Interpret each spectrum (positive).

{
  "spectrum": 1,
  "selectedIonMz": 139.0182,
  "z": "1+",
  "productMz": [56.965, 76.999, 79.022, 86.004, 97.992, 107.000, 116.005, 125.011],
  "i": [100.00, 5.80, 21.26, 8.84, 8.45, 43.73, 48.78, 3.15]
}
Probably not a sample metabolite as such: calcium adduct ion, CaC4H7N2O+. Elutes at 455 s.

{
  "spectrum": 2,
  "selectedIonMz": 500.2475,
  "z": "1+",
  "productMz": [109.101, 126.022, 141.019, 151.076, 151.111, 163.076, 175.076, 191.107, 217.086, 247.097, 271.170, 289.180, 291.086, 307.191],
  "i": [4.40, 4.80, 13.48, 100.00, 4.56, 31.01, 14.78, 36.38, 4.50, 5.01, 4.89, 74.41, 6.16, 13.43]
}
Tentative formulas, best first: C28H38NO5S+ 0.41. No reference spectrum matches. Elutes at 478 s.

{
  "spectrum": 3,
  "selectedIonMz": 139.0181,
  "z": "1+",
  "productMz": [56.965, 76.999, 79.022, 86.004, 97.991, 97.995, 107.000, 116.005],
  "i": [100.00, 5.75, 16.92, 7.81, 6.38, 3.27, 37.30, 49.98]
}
Probably not a sample metabolite as such: calcium adduct ion, CaC4H7N2O+. Elutes at 486 s.

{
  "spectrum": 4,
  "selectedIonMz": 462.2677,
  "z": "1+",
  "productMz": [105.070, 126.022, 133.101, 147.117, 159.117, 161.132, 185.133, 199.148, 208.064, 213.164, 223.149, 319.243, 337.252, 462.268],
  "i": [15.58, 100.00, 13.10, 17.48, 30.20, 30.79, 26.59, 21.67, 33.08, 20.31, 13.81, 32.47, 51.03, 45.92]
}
Tentative composition C26H40NO4S+. May be an in-source fragment. Elutes at 490 s.
Peaks:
  462.268 precursor
  319.243 C24H31+
  223.149 C17H19+
  213.164 C16H21+
  208.064 C7H14NO4S+
  199.148 C15H19+
  185.133 C14H17+
  161.132 C12H17+
  159.117 C12H15+
  147.117 C11H15+
  133.101 C10H13+
  126.022 C2H8NO3S+
  105.070 C8H9+

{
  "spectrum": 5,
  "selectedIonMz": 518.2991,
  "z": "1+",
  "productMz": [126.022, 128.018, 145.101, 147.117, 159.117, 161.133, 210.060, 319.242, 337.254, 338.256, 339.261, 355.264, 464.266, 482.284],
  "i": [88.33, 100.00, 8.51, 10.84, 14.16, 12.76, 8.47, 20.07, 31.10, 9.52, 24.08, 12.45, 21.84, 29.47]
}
Losses from the precursor: 3 H2O to 464.266. No confident formula. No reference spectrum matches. Elutes at 492 s.

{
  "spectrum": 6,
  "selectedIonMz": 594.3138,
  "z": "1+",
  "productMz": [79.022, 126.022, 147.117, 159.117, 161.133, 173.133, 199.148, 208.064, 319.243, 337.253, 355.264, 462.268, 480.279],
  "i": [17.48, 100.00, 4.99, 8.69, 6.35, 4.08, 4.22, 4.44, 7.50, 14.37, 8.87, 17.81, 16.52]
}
No confident formula. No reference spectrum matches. Elutes at 500 s.

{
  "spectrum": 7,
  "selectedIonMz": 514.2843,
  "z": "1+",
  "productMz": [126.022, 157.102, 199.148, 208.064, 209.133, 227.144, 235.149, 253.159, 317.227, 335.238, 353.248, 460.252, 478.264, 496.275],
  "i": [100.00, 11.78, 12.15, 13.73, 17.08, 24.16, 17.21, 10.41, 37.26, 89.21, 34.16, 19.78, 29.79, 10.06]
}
Tentatively 7-oxo-taurodeoxycholate, CC(CCC(=O)NCCS(=O)(=O)O)C1CCC2C3C(=O)CC4CC(O)CCC4(C)C3CC(O)C12C (C26H43NO7S, [M+H]+). Likely class: Steroids and steroid derivatives. Elutes at 504 s.
Ranked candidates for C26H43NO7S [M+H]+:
  53% 7-oxo-taurodeoxycholate, CC(CCC(=O)NCCS(=O)(=O)O)C1CCC2C3C(=O)CC4CC(O)CCC4(C)C3CC(O)C12C
  47% not listed
Peaks:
  496.275 C26H42NO6S+ (loss of H2O)
  478.264 C26H40NO5S+ (loss of 2 H2O)
  460.252 C26H38NO4S+ (loss of 3 H2O)
  353.248 C24H33O2+
  335.238 C24H31O+
  317.227 C24H29+
  253.159 C18H21O+
  235.149 C18H19+
  227.144 C16H19O+
  209.133 C16H17+
  208.064 C7H14NO4S+
  199.148 C15H19+
  157.102 C12H13+
  126.022 C2H8NO3S+

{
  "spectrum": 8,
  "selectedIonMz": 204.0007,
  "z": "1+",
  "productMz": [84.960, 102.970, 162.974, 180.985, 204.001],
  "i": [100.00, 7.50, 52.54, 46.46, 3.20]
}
Reads as inorganic or metal-containing ion. Elutes at 514 s.

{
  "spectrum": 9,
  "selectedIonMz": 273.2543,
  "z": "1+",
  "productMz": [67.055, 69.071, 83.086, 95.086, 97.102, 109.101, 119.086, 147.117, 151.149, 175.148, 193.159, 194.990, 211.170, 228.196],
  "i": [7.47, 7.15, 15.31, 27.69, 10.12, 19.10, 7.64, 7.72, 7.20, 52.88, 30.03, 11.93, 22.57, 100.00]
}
Losses from the precursor: C2H7N to 228.196. Tentative formulas, best first: C15H33N2O2+ 0.28. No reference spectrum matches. Elutes at 523 s.

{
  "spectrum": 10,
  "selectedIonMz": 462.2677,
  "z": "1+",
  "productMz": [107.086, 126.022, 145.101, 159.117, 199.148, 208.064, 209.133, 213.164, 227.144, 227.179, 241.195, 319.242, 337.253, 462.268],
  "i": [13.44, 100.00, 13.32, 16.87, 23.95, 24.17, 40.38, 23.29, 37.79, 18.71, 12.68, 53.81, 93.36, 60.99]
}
Tentative composition C26H40NO4S+. Elutes at 531 s.
Peaks:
  462.268 precursor
  337.253 C24H33O+
  319.242 C24H31+
  241.195 C18H25+
  227.179 C17H23+
  227.144 C16H19O+
  213.164 C16H21+
  209.133 C16H17+
  208.064 C7H14NO4S+
  199.148 C15H19+
  159.117 C12H15+
  145.101 C11H13+
  126.022 C2H8NO3S+
  107.086 C8H11+

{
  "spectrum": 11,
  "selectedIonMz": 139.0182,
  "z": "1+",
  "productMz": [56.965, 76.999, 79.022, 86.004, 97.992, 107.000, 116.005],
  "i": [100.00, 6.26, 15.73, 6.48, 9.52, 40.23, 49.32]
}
Probably not a sample metabolite as such: calcium adduct ion, CaC4H7N2O+. Elutes at 532 s.

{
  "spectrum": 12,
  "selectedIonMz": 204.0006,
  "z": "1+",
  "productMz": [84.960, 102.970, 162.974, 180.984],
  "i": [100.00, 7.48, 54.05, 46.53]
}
Reads as inorganic or metal-containing ion. Elutes at 556 s.

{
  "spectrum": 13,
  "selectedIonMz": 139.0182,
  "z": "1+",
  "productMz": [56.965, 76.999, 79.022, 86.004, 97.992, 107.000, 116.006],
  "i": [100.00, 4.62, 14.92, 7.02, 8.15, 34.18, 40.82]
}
Probably not a sample metabolite as such: calcium adduct ion, CaC4H7N2O+. Elutes at 569 s.

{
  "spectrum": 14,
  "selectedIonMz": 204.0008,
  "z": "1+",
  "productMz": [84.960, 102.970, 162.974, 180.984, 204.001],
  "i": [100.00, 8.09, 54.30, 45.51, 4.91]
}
Reads as inorganic or metal-containing ion. Elutes at 581 s.

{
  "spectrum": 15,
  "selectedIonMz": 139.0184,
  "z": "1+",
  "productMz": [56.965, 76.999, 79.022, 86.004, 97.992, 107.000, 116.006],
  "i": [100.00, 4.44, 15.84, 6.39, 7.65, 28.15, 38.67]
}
Probably not a sample metabolite as such: calcium adduct ion, CaC4H7N2O+. Elutes at 599 s.

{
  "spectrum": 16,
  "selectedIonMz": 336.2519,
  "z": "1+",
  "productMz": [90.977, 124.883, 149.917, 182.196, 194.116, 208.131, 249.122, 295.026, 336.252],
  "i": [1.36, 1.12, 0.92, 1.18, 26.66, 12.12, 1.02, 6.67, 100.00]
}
Likely formula C18H35NO3 ([M+Na]+, ion C18H35NNaO3+). Likely class: Carboxylic acids and derivatives. This scan alone may not settle the call. Elutes at 609 s.
Ranked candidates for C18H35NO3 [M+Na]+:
  22% N-palmitoylglycine, CCCCCCCCCCCCCCCC(=O)NCC(=O)O
  3% 9-(nonanoylamino)nonanoic Acid, CCCCCCCCC(=O)NCCCCCCCCC(=O)O
  75% not listed
Peaks:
  336.252 precursor
  208.131 C10H19NNaO2+
  194.116 C9H17NNaO2+

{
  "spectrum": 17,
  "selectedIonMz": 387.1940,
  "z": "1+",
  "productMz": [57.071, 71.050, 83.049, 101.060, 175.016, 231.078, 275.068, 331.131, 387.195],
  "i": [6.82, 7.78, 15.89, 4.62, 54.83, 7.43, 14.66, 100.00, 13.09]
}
Losses from the precursor: C4H8 to 331.131. Tentative formulas, best first: C19H32O6P+ 0.53. If right, neutral C19H31O6P, [M+H]+. Under C19H32O6P+: main product ions: 331.131 C15H24O6P+, 275.068 C11H16O6P+, 231.078 C10H16O4P+, 175.016 C6H8O4P+, 101.060 C5H9O2+, 83.049 C5H7O+, 71.050 C4H7O+, 57.071 C4H9+. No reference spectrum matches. Elutes at 611 s.

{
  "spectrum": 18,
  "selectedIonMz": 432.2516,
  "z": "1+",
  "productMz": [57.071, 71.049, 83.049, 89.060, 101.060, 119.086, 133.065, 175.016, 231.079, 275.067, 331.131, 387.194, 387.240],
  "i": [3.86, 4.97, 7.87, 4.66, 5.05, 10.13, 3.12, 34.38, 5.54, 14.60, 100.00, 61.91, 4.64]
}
Losses from the precursor: C2H7N to 387.194. No confident formula. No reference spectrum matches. Elutes at 613 s.

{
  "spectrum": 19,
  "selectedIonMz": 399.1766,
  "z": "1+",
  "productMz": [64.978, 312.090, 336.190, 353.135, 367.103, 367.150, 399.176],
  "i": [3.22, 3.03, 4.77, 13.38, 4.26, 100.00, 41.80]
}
Losses from the precursor: CH4O to 367.150, C2H6O to 353.135. Tentative formulas, best first: C18H27N2O8+ 0.16. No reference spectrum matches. Elutes at 615 s.

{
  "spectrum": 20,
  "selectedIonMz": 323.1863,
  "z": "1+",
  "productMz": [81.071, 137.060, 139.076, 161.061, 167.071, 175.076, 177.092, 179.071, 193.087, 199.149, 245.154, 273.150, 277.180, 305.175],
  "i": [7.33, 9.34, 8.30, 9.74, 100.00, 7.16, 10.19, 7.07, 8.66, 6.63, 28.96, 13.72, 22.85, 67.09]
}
Likely formula C18H26O5 ([M+H]+, ion C18H27O5+). Elutes at 615 s.
Ranked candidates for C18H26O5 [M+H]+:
  11% COC1=CC(=O)C(C)=C(CCCCCCCCCC(=O)O)C1=O (in silico)
  89% not listed
Peaks:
  305.175 C18H25O4+ (loss of H2O)
  277.180 C17H25O3+ (loss of CH2O2)
  273.150 C17H21O3+ (loss of CH6O2)
  245.154 C16H21O2+ (loss of C2H6O3)
  199.149 C15H19+
  193.087 C11H13O3+
  179.071 C10H11O3+
  177.092 C11H13O2+
  175.076 C11H11O2+
  167.071 C9H11O3+
  161.061 C10H9O2+
  139.076 C8H11O2+
  137.060 C8H9O2+
  81.071 C6H9+

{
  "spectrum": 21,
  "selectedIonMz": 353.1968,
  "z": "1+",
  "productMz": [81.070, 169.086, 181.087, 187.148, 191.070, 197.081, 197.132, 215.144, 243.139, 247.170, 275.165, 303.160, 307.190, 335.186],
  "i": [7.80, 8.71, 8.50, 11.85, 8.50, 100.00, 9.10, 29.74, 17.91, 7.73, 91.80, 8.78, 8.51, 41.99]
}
Likely COC1=C(OC)C(=O)C(CCCCCCCCCC(=O)O)=C(C)C1=O (C19H28O6, [M+H]+). Elutes at 617 s.
Ranked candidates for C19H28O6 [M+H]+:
  77% COC1=C(OC)C(=O)C(CCCCCCCCCC(=O)O)=C(C)C1=O
  23% not listed
Peaks:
  335.186 C19H27O5+ (loss of H2O)
  307.190 C18H27O4+ (loss of CH2O2)
  303.160 C18H23O4+ (loss of CH6O2)
  275.165 C17H23O3+ (loss of C2H6O3)
  247.170 C16H23O2+
  243.139 C16H19O2+
  215.144 C15H19O+
  197.081 C10H13O4+ (piece *CC1=C(C)C(=O)C(OC)=C(OC)C1=O)
  191.070 C11H11O3+
  187.148 C14H19+
  181.087 C10H13O3+
  169.086 C9H13O3+
  81.070 C6H9+

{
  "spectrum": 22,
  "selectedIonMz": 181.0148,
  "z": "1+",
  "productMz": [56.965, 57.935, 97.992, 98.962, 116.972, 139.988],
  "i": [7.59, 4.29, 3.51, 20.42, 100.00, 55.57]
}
Reads as inorganic or metal-containing ion. Elutes at 620 s.

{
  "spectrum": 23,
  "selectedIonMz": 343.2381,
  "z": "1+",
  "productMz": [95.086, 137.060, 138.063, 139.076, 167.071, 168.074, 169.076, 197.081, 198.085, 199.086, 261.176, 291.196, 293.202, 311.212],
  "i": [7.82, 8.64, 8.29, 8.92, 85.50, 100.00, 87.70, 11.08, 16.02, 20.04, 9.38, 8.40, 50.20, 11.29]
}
Losses from the precursor: CH4O to 311.212. No confident formula. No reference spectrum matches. Elutes at 627 s.

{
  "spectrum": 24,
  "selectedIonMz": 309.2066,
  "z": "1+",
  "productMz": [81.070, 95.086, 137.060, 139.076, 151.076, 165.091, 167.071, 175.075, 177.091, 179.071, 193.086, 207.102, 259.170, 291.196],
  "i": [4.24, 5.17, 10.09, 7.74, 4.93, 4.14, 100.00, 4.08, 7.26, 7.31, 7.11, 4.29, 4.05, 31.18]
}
Tentative composition C18H29O4+. Elutes at 630 s.
Peaks:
  291.196 C18H27O3+ (loss of H2O)
  259.170 C17H23O2+ (loss of CH6O2)
  207.102 C12H15O3+
  193.086 C11H13O3+
  179.071 C10H11O3+
  177.091 C11H13O2+
  167.071 C9H11O3+
  165.091 C10H13O2+
  151.076 C9H11O2+
  139.076 C8H11O2+
  137.060 C8H9O2+
  95.086 C7H11+
  81.070 C6H9+

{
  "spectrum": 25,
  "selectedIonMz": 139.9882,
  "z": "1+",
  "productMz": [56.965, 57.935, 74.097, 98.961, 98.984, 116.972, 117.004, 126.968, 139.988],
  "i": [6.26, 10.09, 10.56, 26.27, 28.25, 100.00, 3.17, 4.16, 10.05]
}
Reads as inorganic or metal-containing ion. Elutes at 634 s.

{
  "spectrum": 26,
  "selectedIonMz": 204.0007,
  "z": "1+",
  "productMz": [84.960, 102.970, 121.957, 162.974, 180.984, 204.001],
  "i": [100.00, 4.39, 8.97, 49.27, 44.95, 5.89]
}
Reads as inorganic or metal-containing ion. Elutes at 636 s.

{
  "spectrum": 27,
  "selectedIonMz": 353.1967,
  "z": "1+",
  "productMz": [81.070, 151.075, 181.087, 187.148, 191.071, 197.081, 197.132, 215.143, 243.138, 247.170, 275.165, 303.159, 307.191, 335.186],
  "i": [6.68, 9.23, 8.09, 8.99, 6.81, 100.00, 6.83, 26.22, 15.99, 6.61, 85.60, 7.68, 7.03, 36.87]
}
Likely COC1=C(OC)C(=O)C(CCCCCCCCCC(=O)O)=C(C)C1=O (C19H28O6, [M+H]+). Elutes at 638 s.
Ranked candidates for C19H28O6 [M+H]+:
  77% COC1=C(OC)C(=O)C(CCCCCCCCCC(=O)O)=C(C)C1=O
  23% not listed
Peaks:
  335.186 C19H27O5+ (loss of H2O)
  307.191 C18H27O4+ (loss of CH2O2)
  303.159 C18H23O4+ (loss of CH6O2)
  275.165 C17H23O3+ (loss of C2H6O3)
  247.170 C16H23O2+
  243.138 C16H19O2+
  215.143 C15H19O+
  197.081 C10H13O4+ (piece *CC1=C(C)C(=O)C(OC)=C(OC)C1=O)
  191.071 C11H11O3+
  187.148 C14H19+
  181.087 C10H13O3+
  151.075 C9H11O2+
  81.070 C6H9+

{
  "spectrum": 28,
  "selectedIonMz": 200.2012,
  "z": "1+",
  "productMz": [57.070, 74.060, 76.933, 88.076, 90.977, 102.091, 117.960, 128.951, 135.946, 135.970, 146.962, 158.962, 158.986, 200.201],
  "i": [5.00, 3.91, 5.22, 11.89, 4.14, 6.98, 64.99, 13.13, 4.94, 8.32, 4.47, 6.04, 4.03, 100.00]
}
The ion is C12H26NO+. Elutes at 648 s.

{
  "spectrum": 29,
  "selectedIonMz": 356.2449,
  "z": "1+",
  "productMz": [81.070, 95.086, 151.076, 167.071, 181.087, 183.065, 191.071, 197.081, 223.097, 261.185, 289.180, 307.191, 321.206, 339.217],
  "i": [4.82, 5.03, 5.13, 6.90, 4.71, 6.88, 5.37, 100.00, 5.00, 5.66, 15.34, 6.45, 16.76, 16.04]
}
Tentatively idebenone, COC1=C(OC)C(=O)C(CCCCCCCCCCO)=C(C)C1=O or a related isomer (C19H30O5, [M+NH4]+). Elutes at 648 s.
Ranked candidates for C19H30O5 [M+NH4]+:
  51% idebenone, COC1=C(OC)C(=O)C(CCCCCCCCCCO)=C(C)C1=O
  10% COC1=CC(=O)C(=O)C(CCCCCCCCCCCO)=C1OC
  6% COC1=CC(=O)C(OC)=C(CCCCCCCCCCCO)C1=O
  33% not listed
Peaks:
  339.217 C19H31O5+ (loss of NH3)
  321.206 C19H29O4+ (loss of H2O + NH3)
  307.191 C18H27O4+ (loss of CH7NO)
  289.180 C18H25O3+ (loss of CH9NO2)
  261.185 C17H25O2+ (loss of C2H9NO3)
  197.081 C10H13O4+
  191.071 C11H11O3+
  183.065 C9H11O4+
  181.087 C10H13O3+
  167.071 C9H11O3+
  151.076 C9H11O2+
  95.086 C7H11+
  81.070 C6H9+

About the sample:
Species: Mus musculus
Mass spectrometer: Q Exactive
Preparation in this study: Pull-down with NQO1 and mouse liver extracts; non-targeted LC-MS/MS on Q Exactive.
Material: liver extract
Study: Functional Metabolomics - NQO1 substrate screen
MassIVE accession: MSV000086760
